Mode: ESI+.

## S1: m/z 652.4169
84.0802 | 3.92
86.0971 | 6.95
87.0462 | 10.82
89.0607 | 72.90 = C4H9O2+
90.0639 | 3.24
116.0730 | 4.05
120.0829 | 9.71
129.1033 | 9.90
131.0712 | 9.34 = C6H11O3+
133.0875 | 100.00 = C6H13O3+
134.0902 | 4.38
136.0789 | 4.46
159.0929 | 4.29
166.0859 | 3.82
175.0980 | 8.24 = C8H15O4+
177.1139 | 39.40 = C8H17O4+
187.1066 | 3.90
197.1335 | 3.50
215.1393 | 3.71
221.1404 | 9.71 = C10H21O5+
229.1572 | 7.40
265.1677 | 3.69
309.1931 | 6.30 = C14H29O7+
415.2592 | 4.06
591.3671 | 3.06
635.3922 | 20.58
636.3928 | 8.15
652.4100 | 7.62 = C28H62NO15+ (precursor)
The ion is C28H62NO15+. Likely class: Organooxygen compounds. A better scan would help confirm this. Estimated probability 0.98. Retention 210 s.

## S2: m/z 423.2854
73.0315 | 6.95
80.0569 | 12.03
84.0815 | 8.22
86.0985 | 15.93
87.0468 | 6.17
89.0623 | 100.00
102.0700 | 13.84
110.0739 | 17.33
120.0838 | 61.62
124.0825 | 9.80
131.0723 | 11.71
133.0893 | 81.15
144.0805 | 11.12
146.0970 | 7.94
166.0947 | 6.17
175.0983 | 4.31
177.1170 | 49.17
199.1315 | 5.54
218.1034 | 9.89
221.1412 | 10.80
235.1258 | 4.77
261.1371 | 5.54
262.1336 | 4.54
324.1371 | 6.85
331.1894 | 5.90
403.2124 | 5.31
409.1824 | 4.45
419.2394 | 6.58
Fragments with one fitting formula: 146.0970 C10H12N+, 84.0815 C5H10N+. Retention 226 s.

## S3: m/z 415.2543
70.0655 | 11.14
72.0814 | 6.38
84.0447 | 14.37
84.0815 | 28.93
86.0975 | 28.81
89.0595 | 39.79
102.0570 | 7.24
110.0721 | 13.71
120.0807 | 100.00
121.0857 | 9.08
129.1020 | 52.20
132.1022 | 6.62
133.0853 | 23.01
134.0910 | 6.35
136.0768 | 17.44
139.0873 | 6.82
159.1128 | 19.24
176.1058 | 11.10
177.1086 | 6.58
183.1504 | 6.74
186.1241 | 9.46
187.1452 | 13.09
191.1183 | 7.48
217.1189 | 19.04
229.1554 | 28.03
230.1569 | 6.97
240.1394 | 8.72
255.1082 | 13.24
Fragments with one fitting formula: 136.0768 C8H10NO+, 89.0595 C4H9O2+, 86.0975 C5H12N+, 84.0815 C5H10N+, 84.0447 C4H6NO+, 72.0814 C4H10N+, 70.0655 C4H8N+. Retention 180 s.

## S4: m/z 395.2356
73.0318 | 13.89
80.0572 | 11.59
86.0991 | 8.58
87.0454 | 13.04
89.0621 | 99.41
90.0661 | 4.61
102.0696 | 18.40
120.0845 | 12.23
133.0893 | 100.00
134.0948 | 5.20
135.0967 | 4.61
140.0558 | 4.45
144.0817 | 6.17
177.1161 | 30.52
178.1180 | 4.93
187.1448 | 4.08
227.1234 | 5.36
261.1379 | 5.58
Fragments with one fitting formula: 144.0817 C10H10N+, 87.0454 C4H7O2+. Retention 222 s.

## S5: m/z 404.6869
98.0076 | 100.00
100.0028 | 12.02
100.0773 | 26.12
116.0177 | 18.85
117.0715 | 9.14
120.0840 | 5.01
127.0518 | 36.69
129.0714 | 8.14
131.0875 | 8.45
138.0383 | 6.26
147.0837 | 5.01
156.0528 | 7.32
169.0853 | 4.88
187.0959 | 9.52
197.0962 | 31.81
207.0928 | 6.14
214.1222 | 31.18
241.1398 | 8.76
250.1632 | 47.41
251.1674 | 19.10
Fragments with one fitting formula: 129.0714 C10H9+, 117.0715 C9H9+, 100.0773 C5H10NO+, 100.0028 C3H2NO3+. Retention 263 s.

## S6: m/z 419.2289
70.0654 | 5.36 = C4H8N+
84.0823 | 9.97 = C5H10N+
86.0962 | 16.19 = C5H12N+
110.0690 | 6.56
120.0810 | 13.62 = C8H10N+
129.0654 | 4.42 = C5H9N2O2+
129.1030 | 18.42 = C6H13N2O+
130.0642 | 9.74 = C9H8N+
136.0772 | 9.45 = C8H10NO+
142.1249 | 10.73
143.1183 | 4.42 = C7H15N2O+
144.0787 | 4.27
146.0618 | 10.54 = C9H8NO+
152.1061 | 9.50
159.0916 | 9.26 = C10H11N2+
169.1296 | 5.84
181.1305 | 4.61 = C5H17N4O3+
187.1436 | 15.00 = C9H19N2O2+
188.0708 | 100.00 = C11H10NO2+
188.1494 | 6.41
189.0737 | 8.93
195.0811 | 4.89 = C14H11O+
205.0983 | 15.10 = C11H13N2O2+
215.1368 | 6.79
260.1387 | 5.94 = C14H18N3O2+ (C7H13NO3 lost)
284.1248 | 4.51 = C12H18N3O5+ (C9H13N lost)
306.1445 | 12.63 = C15H20N3O4+ (C6H11NO lost)
307.1456 | 5.55
Tentatively CCC(C)C(N)C(=O)NC(C(=O)NC(Cc1c[nH]c2ccccc12)C(=O)O)C(C)O or a related isomer (C21H30N4O5, [M+H]+). Likely class: Polypeptides. Estimated probability 0.52. Retention 201 s.
Possible structures for C21H30N4O5 [M+H]+ (probability): CCC(C)C(N)C(=O)NC(C(=O)NC(Cc1c[nH]c2ccccc12)C(=O)O)C(C)O (0.34); CCC(C)C(NC(=O)C(N)C(C)O)C(=O)NC(Cc1c[nH]c2ccccc12)C(=O)O (0.03); not listed (0.63)

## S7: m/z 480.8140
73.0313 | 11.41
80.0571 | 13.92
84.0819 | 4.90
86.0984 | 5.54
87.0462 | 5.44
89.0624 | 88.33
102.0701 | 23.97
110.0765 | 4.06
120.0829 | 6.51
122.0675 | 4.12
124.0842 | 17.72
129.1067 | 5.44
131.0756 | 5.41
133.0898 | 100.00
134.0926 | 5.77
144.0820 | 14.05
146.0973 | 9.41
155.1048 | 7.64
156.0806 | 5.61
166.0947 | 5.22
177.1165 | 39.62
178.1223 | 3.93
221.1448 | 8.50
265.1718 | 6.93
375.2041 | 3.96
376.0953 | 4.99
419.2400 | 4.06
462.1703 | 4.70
Fragments with one fitting formula: 146.0973 C10H12N+, 144.0820 C10H10N+. Retention 235 s.

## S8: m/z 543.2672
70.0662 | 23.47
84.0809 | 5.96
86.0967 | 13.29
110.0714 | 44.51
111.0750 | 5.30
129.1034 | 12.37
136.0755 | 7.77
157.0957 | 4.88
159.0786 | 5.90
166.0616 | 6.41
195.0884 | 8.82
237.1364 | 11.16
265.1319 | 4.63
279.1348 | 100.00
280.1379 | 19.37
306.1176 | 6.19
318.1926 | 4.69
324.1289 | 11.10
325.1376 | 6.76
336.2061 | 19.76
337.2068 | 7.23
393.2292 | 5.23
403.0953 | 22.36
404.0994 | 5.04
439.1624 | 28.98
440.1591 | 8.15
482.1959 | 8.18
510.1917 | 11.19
Fragments with one fitting formula: 129.1034 C6H13N2O+, 86.0967 C5H12N+, 84.0809 C5H10N+, 70.0662 C4H8N+. Retention 174 s.

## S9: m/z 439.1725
169.0565 | 7.19
171.0542 | 2.76
178.0787 | 4.24
180.0846 | 15.08 = C10H14NS+
181.0866 | 2.05
190.0690 | 6.79 = C11H12NS+
192.0834 | 13.29 = C11H14NS+
205.0799 | 3.76
206.0878 | 11.19
207.0955 | 100.00 = C11H15N2S+
208.0980 | 14.65
223.0905 | 2.13
235.1024 | 12.55 = C11H15N4S+
236.1053 | 2.00
258.1070 | 5.95 = C14H16N3S+ (C11H7N3 lost)
322.1396 | 2.49
339.1659 | 6.77
346.1031 | 2.61
360.1309 | 4.48 = C20H18N5S+ (C5H5N lost)
375.1426 | 5.71 = C20H19N6S+ (C5H4 lost)
376.1462 | 2.27
377.1403 | 2.24
Best ion formula, uncertain: C25H23N6S+. Estimated probability 0.51. Retention 260 s.

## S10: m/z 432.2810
84.0817 | 3.90
86.0967 | 6.29
87.0440 | 3.26
89.0601 | 100.00 = C4H9O2+
90.0633 | 4.50
103.0381 | 4.39 = C4H7O3+
110.0706 | 2.49
115.0882 | 2.15
120.0811 | 4.57
129.1030 | 5.30
133.0863 | 89.99 = C6H13O3+
134.0899 | 8.86
136.0764 | 3.89
177.1123 | 26.98 = C8H17O4+
178.1163 | 2.16
221.1369 | 3.66
239.1496 | 2.14
327.2006 | 2.36
371.2299 | 3.39
415.2532 | 8.69 = C18H39O10+ (NH3 lost)
416.2576 | 3.45
Likely Nonaethylene glycol, OCCOCCOCCOCCOCCOCCOCCOCCOCCO (C18H38O10, [M+NH4]+). Likely class: Organooxygen compounds. Estimated probability 0.86. Retention 179 s.
Possible structures for C18H38O10 [M+NH4]+ (probability): Nonaethylene glycol, OCCOCCOCCOCCOCCOCCOCCOCCOCCO (0.86); not listed (0.14)

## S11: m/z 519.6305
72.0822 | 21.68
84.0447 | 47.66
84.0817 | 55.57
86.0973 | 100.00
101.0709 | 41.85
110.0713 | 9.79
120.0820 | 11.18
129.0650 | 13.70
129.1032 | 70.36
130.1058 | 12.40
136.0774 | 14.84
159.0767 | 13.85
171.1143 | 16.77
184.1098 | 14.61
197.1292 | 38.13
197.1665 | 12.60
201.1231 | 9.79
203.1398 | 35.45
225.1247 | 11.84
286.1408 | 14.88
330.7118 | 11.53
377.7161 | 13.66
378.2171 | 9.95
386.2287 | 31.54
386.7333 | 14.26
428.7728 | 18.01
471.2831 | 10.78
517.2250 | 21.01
Fragments with one fitting formula: 120.0820 C8H10N+, 101.0709 C4H9N2O+, 86.0973 C5H12N+, 84.0817 C5H10N+, 84.0447 C4H6NO+, 72.0822 C4H10N+. Retention 189 s.

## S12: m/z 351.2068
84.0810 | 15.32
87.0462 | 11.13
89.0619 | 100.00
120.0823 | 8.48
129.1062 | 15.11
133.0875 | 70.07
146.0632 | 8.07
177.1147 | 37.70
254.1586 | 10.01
Fragments with one fitting formula: 120.0823 C8H10N+, 84.0810 C5H10N+. Retention 214 s.

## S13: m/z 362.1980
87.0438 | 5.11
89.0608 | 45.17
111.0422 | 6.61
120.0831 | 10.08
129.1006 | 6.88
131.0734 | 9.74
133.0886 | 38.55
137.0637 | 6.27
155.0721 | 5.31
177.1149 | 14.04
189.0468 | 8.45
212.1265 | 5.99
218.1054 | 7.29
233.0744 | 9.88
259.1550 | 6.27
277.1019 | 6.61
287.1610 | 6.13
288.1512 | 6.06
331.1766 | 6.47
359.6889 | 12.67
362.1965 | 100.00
Fragments with one fitting formula: 89.0608 C4H9O2+, 87.0438 C4H7O2+. Retention 214 s.

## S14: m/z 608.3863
86.0967 | 14.62
89.0599 | 72.80 = C4H9O2+
110.0724 | 9.47
120.0802 | 18.32
129.1033 | 20.50
131.0704 | 13.95 = C6H11O3+
133.0865 | 100.00 = C6H13O3+
134.0905 | 7.37
136.0759 | 16.72
143.1194 | 9.68
166.0867 | 6.80 = C9H12NO2+
171.1138 | 13.38
172.1179 | 6.80
173.1290 | 7.79
175.0941 | 5.66
177.1124 | 39.04 = C8H17O4+
200.1391 | 5.91
201.1251 | 10.25
215.1374 | 9.33
221.1401 | 6.44 = C10H21O5+
229.1560 | 6.19
323.1730 | 14.38
342.1796 | 8.40
343.1914 | 8.15
591.3558 | 13.88 = C26H55O14+ (NH3 lost)
592.3849 | 25.22
593.3952 | 7.83
608.3798 | 6.26 = C26H58NO14+ (precursor)
Likely HO-PEG13-OH, OCCOCCOCCOCCOCCOCCOCCOCCOCCOCCOCCOCCOCCO (C26H54O14, [M+NH4]+). Likely class: Organooxygen compounds. Estimated probability 0.89. Retention 206 s.
Possible structures for C26H54O14 [M+NH4]+ (probability): HO-PEG13-OH, OCCOCCOCCOCCOCCOCCOCCOCCOCCOCCOCCOCCOCCO (0.89); not listed (0.11)

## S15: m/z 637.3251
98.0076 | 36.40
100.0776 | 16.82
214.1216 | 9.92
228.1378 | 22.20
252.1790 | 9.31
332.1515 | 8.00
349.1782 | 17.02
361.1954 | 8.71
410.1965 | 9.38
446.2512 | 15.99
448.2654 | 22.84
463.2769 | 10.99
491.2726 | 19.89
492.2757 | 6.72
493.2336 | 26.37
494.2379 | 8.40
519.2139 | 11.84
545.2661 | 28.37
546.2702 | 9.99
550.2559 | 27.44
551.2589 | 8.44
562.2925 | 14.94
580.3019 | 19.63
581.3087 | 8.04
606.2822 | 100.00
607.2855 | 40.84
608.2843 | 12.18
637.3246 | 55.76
Neutral losses: CH5N to 606.2822, C2H5NO2 to 562.2925. Retention 264 s.

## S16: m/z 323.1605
96.0809 | 2.51
124.0762 | 24.37 = C7H10NO+ (C9H13NO4 lost)
136.0764 | 35.50 = C8H10NO+ (C8H13NO4 lost)
137.0800 | 4.37
164.0711 | 100.00 = C9H10NO2+ (C7H13NO3 lost)
165.0738 | 10.04
182.0824 | 11.99 = C9H12NO3+ (C7H11NO2 lost)
Best ion formula, uncertain: C16H23N2O5+. Estimated probability 0.51. Retention 189 s.

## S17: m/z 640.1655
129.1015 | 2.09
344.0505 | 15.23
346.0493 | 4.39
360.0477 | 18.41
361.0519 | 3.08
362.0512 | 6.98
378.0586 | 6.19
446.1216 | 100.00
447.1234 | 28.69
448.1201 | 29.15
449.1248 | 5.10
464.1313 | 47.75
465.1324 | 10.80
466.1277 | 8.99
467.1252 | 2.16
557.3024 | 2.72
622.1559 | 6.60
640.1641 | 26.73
Candidate ion formulas, none certain: C31H30NO14+ 0.68. Assuming C31H30NO14+: fragments: 622.1559 C31H28NO13+, 466.1277 C28H20NO6+, 448.1201 C28H18NO5+, 362.0512 C16H12NO9+. Neutral losses: C6H8O6 to 464.1313. Retention 269 s.

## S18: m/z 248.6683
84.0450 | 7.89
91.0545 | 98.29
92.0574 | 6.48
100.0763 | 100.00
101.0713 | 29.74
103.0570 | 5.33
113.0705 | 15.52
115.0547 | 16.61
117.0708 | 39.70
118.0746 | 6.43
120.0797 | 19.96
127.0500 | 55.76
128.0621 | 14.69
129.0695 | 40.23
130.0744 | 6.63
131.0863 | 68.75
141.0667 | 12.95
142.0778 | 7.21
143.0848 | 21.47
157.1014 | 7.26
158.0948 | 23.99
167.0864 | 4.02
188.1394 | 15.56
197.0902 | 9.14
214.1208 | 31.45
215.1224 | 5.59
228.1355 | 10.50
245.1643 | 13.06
Not annotated. Retention 194 s.

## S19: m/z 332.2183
69.0694 | 4.91 = C5H9+
70.0645 | 5.23 = C4H8N+
84.0446 | 11.95 = C4H6NO+
84.0816 | 20.15 = C5H10N+
86.0967 | 55.22 = C5H12N+
112.0859 | 7.37 = C5H10N3+
120.0794 | 13.64
128.1073 | 23.19 = C7H14NO+
129.1010 | 11.82
132.1016 | 5.04 = C6H14NO2+
136.0740 | 11.82
173.1287 | 100.00 = C8H17N2O2+ (C7H13NO3 lost)
174.1300 | 13.76
176.1190 | 5.04 = C10H14N3+ (C5H16O5 lost)
195.0764 | 6.07
240.1258 | 4.97
Best ion formula, uncertain: C15H30N3O5+. A better scan would help confirm this. Estimated probability 0.79. Retention 175 s.
Possible structures for C15H29N3O5 [M+H]+ (probability): Ser-Ile-Ile, CCC(C)C(NC(=O)C(NC(=O)C(N)CO)C(C)CC)C(=O)O (0.11); Ser-Leu-Leu, CC(C)CC(NC(=O)C(CC(C)C)NC(=O)C(N)CO)C(=O)O (0.11); Ser-Ile-Leu, CCC(C)C(NC(=O)C(N)CO)C(=O)NC(CC(C)C)C(=O)O (0.06); Thr-Val-Ile, CCC(C)C(NC(=O)C(NC(=O)C(N)C(C)O)C(C)C)C(=O)O (0.04); Ser-Leu-Ile, CCC(C)C(NC(=O)C(CC(C)C)NC(=O)C(N)CO)C(=O)O (0.04); not listed (0.64)

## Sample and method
Organism or sample type: Homo sapiens
Mass spectrometer: maXis
Preparation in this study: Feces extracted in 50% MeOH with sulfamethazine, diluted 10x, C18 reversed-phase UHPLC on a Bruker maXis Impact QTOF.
Sample metadata: material: feces; treatment: with buffer; clinical group: HIV infection with opioid and methamphetamine addiction; extract: 50% methanol; method: C18 RP-UHPLC, Bruker maXis Impact
Project: SEED - HNRC MIBI HIV fecal samples 04042019
